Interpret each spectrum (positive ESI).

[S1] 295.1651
120.0809 51 C8H10N+ (loss of C7H13NO4)
166.0864 47 C9H12NO2+ (loss of C6H11NO2)
232.0970 10 C13H14NO3+ (loss of C2H9NO)
235.1081 8 C12H15N2O3+ (loss of C3H8O)
263.0670 10
263.1027 14
277.1193 23
277.1553 11 C15H21N2O3+ (loss of H2O)
278.1021 12
295.1646 100 C15H23N2O4+ (precursor)
Call: Best ion formula, uncertain: C15H23N2O4+. (p = 0.70). tR 8.1 min.

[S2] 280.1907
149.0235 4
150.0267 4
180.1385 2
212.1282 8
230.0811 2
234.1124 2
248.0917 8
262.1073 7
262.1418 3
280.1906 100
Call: Best ion formula, uncertain: C16H26NO3+. tR 8.1 min.

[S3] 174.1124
79.0542 5 C6H7+ (loss of C2H9NO3)
93.0700 15 C7H9+ (loss of CH7NO3)
97.0649 22 C6H9O+ (loss of C2H7NO2)
111.0805 23 C7H11O+ (loss of CH5NO2)
114.0551 19
139.0755 66 C8H11O2+ (loss of H2O + NH3)
142.0501 4
146.0601 100
156.1021 4 C8H14NO2+ (loss of H2O)
157.0860 62 C8H13O3+ (loss of NH3)
Call: Ion C8H16NO3+, likely [M+NH4]+ of C8H12O3; structure open. (p = 0.93). tR 8.1 min.

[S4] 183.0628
95.0856 35
99.0441 37 C5H7O2+ (loss of C2H5NaO2)
105.0336 82 C7H5O+ (loss of H7NaO3)
109.0649 33 C7H9O+ (loss of H3NaO3)
123.0805 56
125.0598 78 C7H9O2+ (loss of H3NaO2)
137.0962 59
155.1067 34
165.0911 100
183.0636 28 C7H12NaO4+ (precursor)
Call: Best ion formula, uncertain: C7H12NaO4+. This ion alone may not settle the call. (p = 0.77). tR 8.1 min.

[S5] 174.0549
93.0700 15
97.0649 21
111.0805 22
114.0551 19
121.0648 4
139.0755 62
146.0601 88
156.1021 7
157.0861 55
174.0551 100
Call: [M+H]+ of C10H7NO2; a weak lead is 2-quinolinecarboxylic acid, O=C(O)c1ccc2ccccc2n1 or something close to it. tR 8.1 min.

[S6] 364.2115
124.1124 2 C8H14N+
314.1757 2 C19H24NO3+ (loss of CH6O2)
318.1345 1
332.1251 2
332.1855 14 C19H26NO4+ (loss of CH4O)
346.0902 2
346.1297 2
346.1414 1
346.1668 2
364.2116 100 C20H30NO5+ (precursor)
Call: Best ion formula, uncertain: C20H30NO5+. (p = 0.61). tR 8.2 min.

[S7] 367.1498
287.1405 10
303.0842 8
303.1198 9 C12H19N2O7+ (loss of C5H4)
305.1499 9 C16H21N2O4+ (loss of CH2O3)
317.1149 8
321.0937 7
335.1245 19 C16H19N2O6+ (loss of CH4O)
349.1418 33
349.1755 7
367.1503 100 C17H23N2O7+ (precursor)
Call: Best ion formula, uncertain: C17H23N2O7+. This ion alone may not settle the call. (p = 0.67). tR 8.2 min.

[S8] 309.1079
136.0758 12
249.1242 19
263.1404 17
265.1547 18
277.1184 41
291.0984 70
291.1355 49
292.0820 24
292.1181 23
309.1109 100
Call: Best ion formula, uncertain: C14H17N2O6+. The call may need more than this one scan. tR 8.2 min.

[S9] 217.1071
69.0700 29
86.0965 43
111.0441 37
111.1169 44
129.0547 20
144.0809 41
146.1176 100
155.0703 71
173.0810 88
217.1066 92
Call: Small ions: 173.0810 C8H13O4+, 155.0703 C8H11O3+, 144.0809 C10H10N+, 129.0547 C6H9O3+, 111.1169 C8H15+, 111.0441 C6H7O2+, 86.0965 C5H12N+, 69.0700 C5H9+. Formula: undetermined. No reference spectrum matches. tR 8.2 min.

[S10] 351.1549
120.0810 5 C8H10N+
301.1186 5 C16H17N2O4+ (loss of CH6O2)
305.1148 5
307.1654 5 C16H23N2O4+ (loss of CO2)
319.0944 6
319.1286 12 C16H19N2O5+ (loss of CH4O)
333.1086 8
333.1466 18
334.1280 5 C17H20NO6+ (loss of NH3)
351.1558 100 C17H23N2O6+ (precursor)
Call: Composition C17H23N2O6+; not identified further. (p = 1.00). tR 8.2 min.

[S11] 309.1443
120.0809 13 C8H10N+ (loss of C7H11NO5)
162.0761 8 C6H12NO4+ (loss of C9H9NO)
231.1132 6 C13H15N2O2+ (loss of C2H6O3)
249.1236 6 C13H17N2O3+ (loss of C2H4O2)
263.1400 9 C14H19N2O3+ (loss of CH2O2)
277.1187 12 C14H17N2O4+ (loss of CH4O)
291.0993 19
291.1351 30 C15H19N2O4+ (loss of H2O)
292.1177 8 C15H18NO5+ (loss of NH3)
309.1450 100 C15H21N2O5+ (precursor)
Call: Best ion formula, uncertain: C15H21N2O5+. A better scan would help confirm this. (p = 0.87). tR 8.3 min.

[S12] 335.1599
102.0550 2 C4H8NO2+
174.0763 2 C7H12NO4+ (loss of C10H11NO)
188.0920 3 C8H14NO4+ (loss of C9H9NO)
275.1031 3 C14H15N2O4+ (loss of C3H8O)
289.1223 2
303.0982 4
303.1341 6 C16H19N2O4+ (loss of CH4O)
317.1165 8
317.1518 5
335.1603 100 C17H23N2O5+ (precursor)
Call: Composition C17H23N2O5+; not identified further. (p = 0.97). tR 8.3 min.

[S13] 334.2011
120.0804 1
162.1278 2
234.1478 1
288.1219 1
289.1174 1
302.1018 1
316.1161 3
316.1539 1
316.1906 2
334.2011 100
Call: Best ion formula, uncertain: C19H28NO4+. A better scan would help confirm this. tR 8.3 min.

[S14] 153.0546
93.0700 25
95.0492 70 C6H7O+ (loss of C2H2O2)
97.0649 19 C6H9O+ (loss of C2O2)
107.0856 31
109.1013 23
111.0442 89 C6H7O2+ (loss of C2H2O)
125.0599 77 C7H9O2+ (loss of CO)
135.0806 19
135.1169 27
153.0548 100 C8H9O3+ (precursor)
Call: Ion C8H9O3+, likely [M+H]+ of C8H8O3; structure open. (p = 0.73). tR 8.3 min.

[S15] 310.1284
164.0933 37
232.0970 8 C13H14NO3+ (loss of C2H6O3)
246.1122 9 C14H16NO3+ (loss of CH2O2 + H2O)
264.1216 11
278.1020 15 C14H16NO5+ (loss of CH4O)
292.0822 21
292.1174 38 C15H18NO5+ (loss of H2O)
292.1366 15
292.1541 14
310.1278 100 C15H20NO6+ (precursor)
Call: Ion C15H20NO6+, likely [M+H]+ of C15H19NO6; structure open. (p = 0.84). tR 8.3 min.

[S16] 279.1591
57.0702 6 C4H9+
149.0235 100 C8H5O3+ (loss of C8H18O)
205.0860 3
247.1078 7
247.1442 4
261.1237 12
261.1594 5
262.1075 3
Call: [M+H]+ of C16H22O4; a weak lead is Dibutyl phthalate, CCCCOC(=O)c1ccccc1C(=O)OCCCC or something close to it. Likely class: Benzene and substituted derivatives. (p = 0.56). tR 8.3 min.
Ranked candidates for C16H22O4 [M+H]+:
- Dibutyl phthalate, CCCCOC(=O)c1ccccc1C(=O)OCCCC, p=0.56
- Diisobutyl phthalate, CC(C)COC(=O)c1ccccc1C(=O)OCC(C)C, p=0.08
- Octyl hydrogen phthalate, CCCCCCCCOC(=O)c1ccccc1C(=O)O, p=0.06
- Butyl isobutyl phthalate, CCCCOC(=O)c1ccccc1C(=O)OCC(C)C, p=0.05
- something else, p=0.25

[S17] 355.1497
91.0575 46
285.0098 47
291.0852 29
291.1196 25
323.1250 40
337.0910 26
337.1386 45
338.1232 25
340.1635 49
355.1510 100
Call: Best ion formula, uncertain: C16H23N2O7+. This ion alone may not settle the call. tR 8.3 min.

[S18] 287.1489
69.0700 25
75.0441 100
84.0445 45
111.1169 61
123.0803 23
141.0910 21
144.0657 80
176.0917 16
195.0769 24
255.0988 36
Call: Losses from the precursor: C6H10O4 to 141.0910, C6H8O6 to 111.1169. Small ions: 141.0910 C8H13O2+, 123.0803 C8H11O+, 111.1169 C8H15+, 84.0445 C4H6NO+, 75.0441 C3H7O2+, 69.0700 C5H9+. Formula: undetermined. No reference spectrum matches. tR 8.3 min.

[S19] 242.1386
88.0394 5 C3H6NO2+ (loss of C9H14O2)
95.0856 7 C7H11+ (loss of C5H9NO4)
100.0758 4 C5H10NO+ (loss of C7H10O3)
122.0965 67 C8H12N+ (loss of C4H8O4)
150.0915 8 C9H12NO+ (loss of C3H8O3)
168.1020 7 C9H14NO2+ (loss of C3H6O2)
182.0818 3
182.1178 97 C10H16NO2+ (loss of C2H4O2)
210.1127 5 C11H16NO3+ (loss of CH4O)
242.1388 100 C12H20NO4+ (precursor)
Call: Tentatively C=C(C)C1CNC(C(=O)OC)C1CC(=O)OC (C12H19NO4, [M+H]+). (p = 0.63). tR 8.3 min.
Ranked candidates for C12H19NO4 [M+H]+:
- C=C(C)C1CNC(C(=O)OC)C1CC(=O)OC, p=0.63
- something else, p=0.37

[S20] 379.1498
276.0975 6
319.1315 7
333.0968 5 C17H17O7+ (loss of CH6N2)
333.1438 8 C17H21N2O5+ (loss of CH2O2)
347.1244 16 C17H19N2O6+ (loss of CH4O)
347.1608 6
361.1010 10
361.1415 23
361.1785 7
379.1499 100 C18H23N2O7+ (precursor)
Call: Ion C18H23N2O7+, likely [M+H]+ of C18H22N2O7; structure open. (p = 0.71). tR 8.3 min.

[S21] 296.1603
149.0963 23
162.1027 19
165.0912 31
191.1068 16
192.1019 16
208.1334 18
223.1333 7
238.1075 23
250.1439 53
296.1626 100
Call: Formula candidates: C14H22N3O4+ 0.68. The first would be C14H21N3O4 as [M+H]+. Under C14H22N3O4+: fragments: 238.1075 C12H16NO4+, 223.1333 C13H19O3+, 208.1334 C12H18NO2+, 192.1019 C11H14NO2+, 191.1068 C12H15O2+, 165.0912 C10H13O2+, 162.1027 C9H12N3+, 149.0963 C10H13O+. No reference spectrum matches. tR 8.4 min.

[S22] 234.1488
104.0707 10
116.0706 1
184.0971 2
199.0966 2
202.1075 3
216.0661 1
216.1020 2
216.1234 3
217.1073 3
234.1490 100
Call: Best ion formula, uncertain: C14H20NO2+. This ion alone may not settle the call. tR 8.4 min.

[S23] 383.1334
301.1058 45
319.0817 31 C16H15O7+ (loss of C2H8O2)
319.1183 48 C17H19O6+ (loss of CH2O2 + H2O)
337.0903 36
347.1132 41 C18H19O7+ (loss of 2 H2O)
351.1184 100
365.0827 34
365.1326 63
365.1721 30
366.1189 29
Call: Ion C18H23O9+, likely [M+H]+ of C18H22O9; structure open. (p = 0.89). tR 8.4 min.

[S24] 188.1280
74.0237 43 C2H4NO2+ (loss of C7H14O)
95.0492 65 C6H7O+ (loss of C3H11NO2)
114.0551 28 C5H8NO2+ (loss of C4H10O)
115.1118 28 C7H15O+ (loss of C2H3NO2)
128.0707 89 C6H10NO2+ (loss of C3H8O)
142.1228 33 C8H16NO+ (loss of CH2O2)
146.0813 100 C6H12NO3+ (loss of C3H6)
153.0911 35 C9H13O2+ (loss of H2O + NH3)
156.0656 58
160.0758 58
Call: [M+H]+ of C9H17NO3; a weak lead is 2-amino-4-oxononanoic acid, CCCCCC(=O)CC(N)C(=O)O or something close to it. (p = 0.50). tR 8.4 min.
Ranked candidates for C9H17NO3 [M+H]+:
- 2-amino-4-oxononanoic acid, CCCCCC(=O)CC(N)C(=O)O, p=0.23
- something else, p=0.77

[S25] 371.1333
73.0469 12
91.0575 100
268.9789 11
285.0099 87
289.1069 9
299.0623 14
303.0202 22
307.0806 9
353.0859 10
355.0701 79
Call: Likely siloxane background ion. (p = 0.95). tR 8.4 min.

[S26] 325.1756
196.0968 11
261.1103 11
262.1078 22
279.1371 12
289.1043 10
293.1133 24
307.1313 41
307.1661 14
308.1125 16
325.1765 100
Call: Likely calcium adduct ion: CaC10H29N4O5+. (p = 0.58). tR 8.4 min.

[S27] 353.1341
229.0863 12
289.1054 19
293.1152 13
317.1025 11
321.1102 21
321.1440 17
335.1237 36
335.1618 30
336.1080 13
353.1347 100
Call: Losses from the precursor: NH3 to 336.1080, H2O to 335.1237. Formula: undetermined. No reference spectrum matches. tR 8.4 min.

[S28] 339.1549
177.0580 6 C13H7N+•
179.0702 5 C10H11O3+ (loss of C6H12N2O3)
261.1242 5 C14H17N2O3+ (loss of C2H6O3)
275.0884 6
289.1187 10 C15H17N2O4+ (loss of CH6O2)
307.1290 30 C15H19N2O5+ (loss of CH4O)
321.1091 7
321.1472 16
322.1288 5 C16H20NO6+ (loss of NH3)
339.1554 100 C16H23N2O6+ (precursor)
Call: Best ion formula, uncertain: C16H23N2O6+. (p = 0.59). tR 8.4 min.

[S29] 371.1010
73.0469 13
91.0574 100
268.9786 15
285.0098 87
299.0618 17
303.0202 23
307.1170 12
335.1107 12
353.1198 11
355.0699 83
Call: [M+Na]+ of C15H19F3N2O2S; a weak lead is COC(=O)CCN1CCN(c2cccc(SC(F)(F)F)c2)CC1 or something close to it. tR 8.4 min.

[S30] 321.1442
259.1451 4 C15H19N2O2+ (loss of CH2O3)
261.1237 3 C14H17N2O3+ (loss of C2H4O2)
275.0909 3 C15H15O5+ (loss of CH6N2)
275.1397 3 C15H19N2O3+ (loss of CH2O2)
277.1547 11 C15H21N2O3+ (loss of CO2)
289.0814 3
289.1186 11 C15H17N2O4+ (loss of CH4O)
303.0973 6
303.1356 13
321.1449 100 C16H21N2O5+ (precursor)
Call: Composition C16H21N2O5+; not identified further. (p = 0.99). tR 8.4 min.

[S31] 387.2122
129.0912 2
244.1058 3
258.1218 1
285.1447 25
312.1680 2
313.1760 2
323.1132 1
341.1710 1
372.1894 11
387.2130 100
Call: Small ions: 129.0912 C7H13O2+. Formula candidates: C18H31N2O7+ 0.22. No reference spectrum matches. tR 8.5 min.

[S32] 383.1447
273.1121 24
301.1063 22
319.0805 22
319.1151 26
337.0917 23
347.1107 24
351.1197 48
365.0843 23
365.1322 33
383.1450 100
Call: Losses from the precursor: CH4O to 351.1197. Formula: undetermined. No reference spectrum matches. tR 8.5 min.

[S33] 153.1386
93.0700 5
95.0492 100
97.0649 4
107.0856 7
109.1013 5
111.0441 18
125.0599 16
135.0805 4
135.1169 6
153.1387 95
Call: Best ion formula, uncertain: C9H17N2+. Much of the strong signal is not assigned to this ion. tR 8.5 min.

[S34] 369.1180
193.0655 65 C14H9O+ (loss of C3H12O8)
259.0962 65 C15H15O4+ (loss of C2H6O5)
305.1000 89
323.1131 60 C16H19O7+ (loss of CH2O2)
333.0954 70
337.1054 58
337.1388 64
351.1082 89 C17H19O8+ (loss of H2O)
351.1609 100
369.1133 54
Call: Best ion formula, uncertain: C17H21O9+. (p = 0.72). tR 8.5 min.

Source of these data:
Source given for the study: environmental samples
Study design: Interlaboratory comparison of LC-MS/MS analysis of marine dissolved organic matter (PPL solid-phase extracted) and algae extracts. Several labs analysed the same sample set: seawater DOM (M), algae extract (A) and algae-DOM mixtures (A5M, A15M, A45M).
Extract: PPL solid-phase extraction
Method: laboratory 24
Material: algae extract 45% in marine DOM
Study: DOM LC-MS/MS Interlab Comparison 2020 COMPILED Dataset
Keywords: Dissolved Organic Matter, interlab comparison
